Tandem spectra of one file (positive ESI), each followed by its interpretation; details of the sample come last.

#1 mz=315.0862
strong (>30%): 315.0862 [C17H15O6+ (precursor)] 300.0630 [C16H12O6+•]
medium (5-30%): 240.0419 [C14H8O4+•] 268.0365 [C15H8O5+•] 212.0469 [C13H8O3+•]
weak (<5%): 285.0396 [C15H9O6+ (C2H6 lost)] 257.0446 [C14H9O5+ (C3H6O lost)] 184.0518 255.0650 [C15H11O4+ (C2H4O2 lost)] 153.0179 [C7H5O4+] 229.0497 [C13H9O4+ (C4H6O2 lost)] 283.0603 [C16H11O5+ (CH4O lost)]
Call: Tentatively 3'-Hydroxy-8-O-methylretusin, COc1ccc(-c2coc3c(OC)c(O)ccc3c2=O)cc1O or a related isomer (C17H14O6, [M+H]+). (p = 0.52). Collision energy 27.5.

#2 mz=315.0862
strong (>30%): 315.0863 [C17H15O6+ (precursor)] 300.0630 [C16H12O6+•]
medium (5-30%): 240.0418 [C14H8O4+•] 255.0656 [C15H11O4+ (C2H4O2 lost)]
weak (<5%): 212.0469 [C13H8O3+•] 268.0369 [C15H8O5+•] 283.0602 [C16H11O5+ (CH4O lost)] 167.0344 [C8H7O4+] 243.0655 [C14H11O4+ (C3H4O2 lost)] 299.0551 [C16H11O6+ (CH4 lost)] 229.0497 [C13H9O4+ (C4H6O2 lost)] 257.0447 [C14H9O5+ (C3H6O lost)] 184.0520 285.0396 [C15H9O6+ (C2H6 lost)]
Call: Tentatively 3'-Hydroxy-8-O-methylretusin, COc1ccc(-c2coc3c(OC)c(O)ccc3c2=O)cc1O or a related isomer (C17H14O6, [M+H]+). (p = 0.52). Collision energy 27.5.

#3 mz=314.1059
strong (>30%): 269.0481 [C12H13O5S+ (C2H7N lost)] 205.0321 [C11H9O2S+] 180.9956 [C8H5O3S+]
medium (5-30%): 223.0425 [C11H11O3S+ (C3H9NO2 lost)] 251.0378 [C12H11O4S+ (C2H9NO lost)] 177.0371 [C10H9OS+] 227.0011 [C9H7O5S+ (C5H13N lost)] 152.0710 [C8H10NO2+] 72.0816 [C4H10N+] 149.0420 [C9H9S+] 179.0524 [C10H11OS+] 85.0291 [C4H5O2+] 124.0399 [C6H6NO2+] 151.0577 [C9H11S+]
Call: Ion formula probably C14H20NO5S+. (p = 0.78). Collision energy 27.5.

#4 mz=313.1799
strong (>30%): 91.0548 [C7H7+] 241.1224 [C16H17O2+ (C4H8O lost)] 105.0703 [C8H9+] 313.1800 [C20H25O3+ (precursor)] 295.1696 [C20H23O2+ (H2O lost)]
medium (5-30%): 297.0759 285.0761 298.0473 269.0807 137.0599 [C8H9O2+] 257.0809 253.0494 214.0629 67.0551 [C5H7+]
Call: C20H25O3+; most likely C20H24O3 as [M+H]+. No structure assigned. Likely class: Stilbenes. (p = 0.90). Collision energy 27.5.

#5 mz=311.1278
strong (>30%): 293.1172 [C19H17O3+ (H2O lost)] 215.0703 [C13H11O3+ (C6H8O lost)] 91.0561 253.0861 [C16H13O3+ (C3H6O lost)] 105.0717
medium (5-30%): 311.1273 [C19H19O4+ (precursor)] 267.1384 [C18H19O2+ (CO2 lost)] 187.0755 [C12H11O2+] 189.0548 [C11H9O3+] 175.0391 [C10H7O3+] 161.0600 [C10H9O2+] 175.0754 [C11H11O2+] 227.1069 [C15H15O2+ (C4H4O2 lost)] 267.1024 [C17H15O3+ (C2H4O lost)]
Call: C19H19O4+; most likely C19H18O4 as [M+H]+. No structure assigned. (p = 0.82). Collision energy 27.5.

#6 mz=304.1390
strong (>30%): 142.0865 [C7H12NO2+] 184.0971 [C9H14NO3+] 85.0291 [C4H5O2+] 97.0290 [C5H5O2+] 69.0707 [C5H9+]
medium (5-30%): 71.0864 [C5H11+] 223.0748 69.0343 [C4H5O+] 114.0917 [C6H12NO+] 109.0288 [C6H5O2+] 208.0972 [C11H14NO3+ (C2H8O4 lost)] 127.0394 [C6H7O3+] 81.0342 [C5H5O+] 130.0654 [C9H8N+]
Call: C13H22NO7+; most likely C13H21NO7 as [M+H]+. No structure assigned. (p = 0.79). Collision energy 27.5.

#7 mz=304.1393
strong (>30%): 112.0761 [C6H10NO+] 124.0760 [C7H10NO+] 130.0865 [C6H12NO2+] 286.1287 [C13H20NO6+ (H2O lost)] 142.0865 [C7H12NO2+]
medium (5-30%): 304.1393 [C13H22NO7+ (precursor)] 245.1580 86.0971 [C5H12N+] 111.0446 [C6H7O2+] 84.0815 [C5H10N+] 98.9760 113.0602 [C6H9O2+] 85.0655 [C5H9O+] 85.0291 [C4H5O2+]
Call: C13H22NO7+; most likely C13H21NO7 as [M+H]+. No structure assigned. (p = 0.84). Collision energy 27.5.

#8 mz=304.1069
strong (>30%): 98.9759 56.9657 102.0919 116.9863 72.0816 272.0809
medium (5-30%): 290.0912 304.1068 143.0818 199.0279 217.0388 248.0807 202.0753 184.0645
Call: Likely calcium adduct ion: CaC11H22NO6+. (p = 0.55). Collision energy 27.5.

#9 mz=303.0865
strong (>30%): 303.0854 [C16H15O6+ (precursor)] 151.0391 [C8H7O3+] 179.0340 [C9H7O4+] 137.0598 [C8H9O2+] 123.0443 [C7H7O2+] 153.0547 [C8H9O3+] 153.0184 [C7H5O4+]
medium (5-30%): 125.0600 [C7H9O2+] 225.0547 [C14H9O3+ (C2H6O3 lost)] 93.0341 [C6H5O+] 111.0445 [C6H7O2+] 65.0394 [C5H5+] 285.0758 [C16H13O5+ (H2O lost)] 91.0548 [C7H7+]
Call: Tentatively secundiflorol H, COc1ccc(C2COc3cc(O)cc(O)c3C2=O)cc1O or a related isomer (C16H14O6, [M+H]+). (p = 0.51). Collision energy 27.5.

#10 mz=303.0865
strong (>30%): 303.0854 [C16H15O6+ (precursor)] 151.0391 [C8H7O3+] 179.0340 [C9H7O4+] 137.0598 [C8H9O2+] 123.0443 [C7H7O2+] 153.0547 [C8H9O3+] 153.0184 [C7H5O4+]
medium (5-30%): 125.0600 [C7H9O2+] 225.0547 [C14H9O3+ (C2H6O3 lost)] 93.0341 [C6H5O+] 111.0445 [C6H7O2+] 65.0394 [C5H5+] 285.0758 [C16H13O5+ (H2O lost)] 91.0548 [C7H7+]
Call: Tentatively secundiflorol H, COc1ccc(C2COc3cc(O)cc(O)c3C2=O)cc1O or a related isomer (C16H14O6, [M+H]+). (p = 0.51). Collision energy 27.5.

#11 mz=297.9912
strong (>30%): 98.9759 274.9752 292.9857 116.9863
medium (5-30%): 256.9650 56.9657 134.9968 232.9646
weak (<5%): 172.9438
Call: Reads as inorganic or metal-containing ion. (p = 0.80). Collision energy 27.5.

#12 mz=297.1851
strong (>30%): 91.0549 [C7H7+] 241.1225 [C16H17O2+ (C4H8 lost)] 297.1850 [C20H25O2+ (precursor)]
medium (5-30%): 105.0704 [C8H9+] 69.0707 [C5H9+] 181.1012 [C14H13+] 279.1021 239.0703 201.0550 267.0655
weak (<5%): 219.0651 173.0600 [C11H9O2+]
Call: [M+H]+ of C20H24O2; best candidate, uncertain: 3-methoxy-5-(2-phenylethyl)-2-prenylphenol, COc1cc(CCc2ccccc2)cc(O)c1CC=C(C)C. (p = 0.57). Collision energy 27.5.
Possible structures for C20H24O2 [M+H]+ (probability): 3-methoxy-5-(2-phenylethyl)-2-prenylphenol, COc1cc(CCc2ccccc2)cc(O)c1CC=C(C)C, p=0.57 | COc1cc(CCc2ccccc2)c2c(c1)OC(C)(C)CC2, p=0.03 | other, p=0.40

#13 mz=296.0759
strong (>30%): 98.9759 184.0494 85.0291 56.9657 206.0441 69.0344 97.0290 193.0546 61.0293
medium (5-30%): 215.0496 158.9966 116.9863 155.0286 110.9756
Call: Fragments with one fitting formula: 97.0290 C5H5O2+. Collision energy 27.5.

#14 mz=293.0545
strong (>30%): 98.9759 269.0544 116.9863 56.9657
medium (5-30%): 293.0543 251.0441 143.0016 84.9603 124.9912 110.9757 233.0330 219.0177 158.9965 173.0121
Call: Likely calcium adduct ion: CaC9H17O8+. (p = 0.84). Collision energy 27.5.

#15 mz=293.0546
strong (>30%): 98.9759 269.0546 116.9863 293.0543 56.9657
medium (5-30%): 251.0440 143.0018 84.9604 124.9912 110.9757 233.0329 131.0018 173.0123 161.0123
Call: Likely calcium adduct ion: CaC9H17O8+. (p = 0.84). Collision energy 27.5.

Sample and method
Source given for the study: Amorpha fruticosa
Mass spectrometer: Q Exactive
Data set: Reference metabolome of Amorpha fruticosa, several tissues, redundant spectra removed
